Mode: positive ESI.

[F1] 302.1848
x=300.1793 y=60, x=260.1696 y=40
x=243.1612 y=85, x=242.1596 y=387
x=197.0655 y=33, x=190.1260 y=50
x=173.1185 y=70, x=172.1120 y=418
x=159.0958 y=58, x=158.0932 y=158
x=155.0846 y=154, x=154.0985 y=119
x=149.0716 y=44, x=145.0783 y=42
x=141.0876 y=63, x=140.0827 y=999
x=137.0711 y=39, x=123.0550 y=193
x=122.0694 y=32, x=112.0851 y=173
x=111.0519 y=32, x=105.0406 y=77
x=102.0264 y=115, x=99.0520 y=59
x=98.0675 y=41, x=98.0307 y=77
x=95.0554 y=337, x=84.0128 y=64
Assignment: By mass alone: 172.1120 C12H14N+, 123.0550 C6H7N2O+. No formula scored well. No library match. It comes off at 29 s.

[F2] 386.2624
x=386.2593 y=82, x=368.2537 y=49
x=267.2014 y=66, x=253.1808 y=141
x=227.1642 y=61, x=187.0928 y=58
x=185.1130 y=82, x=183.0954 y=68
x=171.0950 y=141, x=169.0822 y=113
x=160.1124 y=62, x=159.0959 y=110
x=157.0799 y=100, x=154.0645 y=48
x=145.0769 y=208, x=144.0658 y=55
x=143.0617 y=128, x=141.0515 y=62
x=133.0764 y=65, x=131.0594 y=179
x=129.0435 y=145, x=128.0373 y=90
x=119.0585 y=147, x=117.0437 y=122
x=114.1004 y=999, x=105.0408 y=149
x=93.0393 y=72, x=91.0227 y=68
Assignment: By mass alone: 160.1124 C11H14N+, 133.0764 C8H9N2+. No formula scored well. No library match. It comes off at 39 s.

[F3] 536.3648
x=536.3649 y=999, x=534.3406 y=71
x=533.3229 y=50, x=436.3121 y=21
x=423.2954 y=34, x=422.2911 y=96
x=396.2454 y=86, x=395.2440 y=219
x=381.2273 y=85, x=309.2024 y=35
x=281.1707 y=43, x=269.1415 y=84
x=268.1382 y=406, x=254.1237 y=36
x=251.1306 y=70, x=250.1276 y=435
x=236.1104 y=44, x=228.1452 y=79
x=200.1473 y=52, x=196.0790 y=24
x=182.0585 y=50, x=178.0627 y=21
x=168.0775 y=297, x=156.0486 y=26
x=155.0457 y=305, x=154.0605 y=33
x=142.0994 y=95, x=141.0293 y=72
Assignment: By mass alone: 155.0457 C6H7N2O3+, 141.0293 C5H5N2O3+. No formula scored well. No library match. It comes off at 63 s.

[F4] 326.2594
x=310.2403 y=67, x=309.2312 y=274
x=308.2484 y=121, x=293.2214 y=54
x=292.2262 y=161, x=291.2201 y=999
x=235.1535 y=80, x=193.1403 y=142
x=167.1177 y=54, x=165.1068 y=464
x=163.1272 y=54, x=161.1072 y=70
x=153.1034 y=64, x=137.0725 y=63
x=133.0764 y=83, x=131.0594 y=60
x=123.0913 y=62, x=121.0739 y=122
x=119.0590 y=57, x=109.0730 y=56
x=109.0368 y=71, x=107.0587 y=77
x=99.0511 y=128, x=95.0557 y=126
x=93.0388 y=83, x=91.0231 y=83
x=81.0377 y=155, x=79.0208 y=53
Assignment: Precursor loses NH3 to 309.2312, H2O to 308.2484. By mass alone: 161.1072 C10H13N2+, 133.0764 C8H9N2+, 123.0913 C7H11N2+. No formula scored well. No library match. It comes off at 68 s.

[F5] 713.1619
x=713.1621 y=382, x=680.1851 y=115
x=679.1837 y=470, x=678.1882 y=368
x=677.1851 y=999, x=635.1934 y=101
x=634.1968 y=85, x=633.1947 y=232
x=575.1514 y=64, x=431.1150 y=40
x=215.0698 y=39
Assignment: Precursor loses HCl to 677.1851, HPO3 to 633.1947. No formula scored well. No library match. It comes off at 99 s.

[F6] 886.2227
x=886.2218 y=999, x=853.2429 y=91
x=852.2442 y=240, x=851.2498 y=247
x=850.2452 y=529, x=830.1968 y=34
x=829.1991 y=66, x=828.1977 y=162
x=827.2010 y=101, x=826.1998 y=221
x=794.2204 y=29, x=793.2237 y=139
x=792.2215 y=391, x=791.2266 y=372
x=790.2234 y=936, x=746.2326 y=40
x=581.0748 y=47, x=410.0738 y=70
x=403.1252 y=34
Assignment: Precursor loses HCl to 850.2452, C2H4O2 to 826.1998. No formula scored well. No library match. It comes off at 128 s.

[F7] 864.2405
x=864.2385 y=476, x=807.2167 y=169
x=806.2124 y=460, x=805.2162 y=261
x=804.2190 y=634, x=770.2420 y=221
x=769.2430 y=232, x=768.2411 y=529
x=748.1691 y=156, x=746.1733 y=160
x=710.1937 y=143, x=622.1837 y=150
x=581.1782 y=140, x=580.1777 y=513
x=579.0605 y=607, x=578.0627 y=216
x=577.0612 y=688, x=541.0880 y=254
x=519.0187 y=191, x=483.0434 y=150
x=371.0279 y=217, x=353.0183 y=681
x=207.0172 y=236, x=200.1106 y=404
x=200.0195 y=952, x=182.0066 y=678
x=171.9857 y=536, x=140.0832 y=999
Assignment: Precursor loses C2H4O2 to 804.2190. No formula scored well. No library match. It comes off at 130 s.

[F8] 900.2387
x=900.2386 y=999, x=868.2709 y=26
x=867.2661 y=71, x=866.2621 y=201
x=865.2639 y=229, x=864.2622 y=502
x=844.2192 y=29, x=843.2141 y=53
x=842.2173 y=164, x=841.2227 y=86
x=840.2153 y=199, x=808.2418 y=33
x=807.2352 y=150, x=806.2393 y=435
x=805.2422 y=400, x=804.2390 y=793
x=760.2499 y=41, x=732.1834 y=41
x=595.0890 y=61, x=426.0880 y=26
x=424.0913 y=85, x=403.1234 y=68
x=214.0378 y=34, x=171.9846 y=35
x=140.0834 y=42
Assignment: Precursor loses HCl to 864.2622, C2H4O2 to 840.2153. No formula scored well. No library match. It comes off at 159 s.

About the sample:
Organism or sample type: Lyngbya sp.
Instrument: impact HD
Shrimp association: shrimp
Setting: Papua New Guinea
Material: cyanobacterial biomass
Latitude and longitude as deposited: 4.27 S, 152.34 E
Extract: dichloromethane-methanol (2:1)
Dataset: Moorena bouillonii extracts
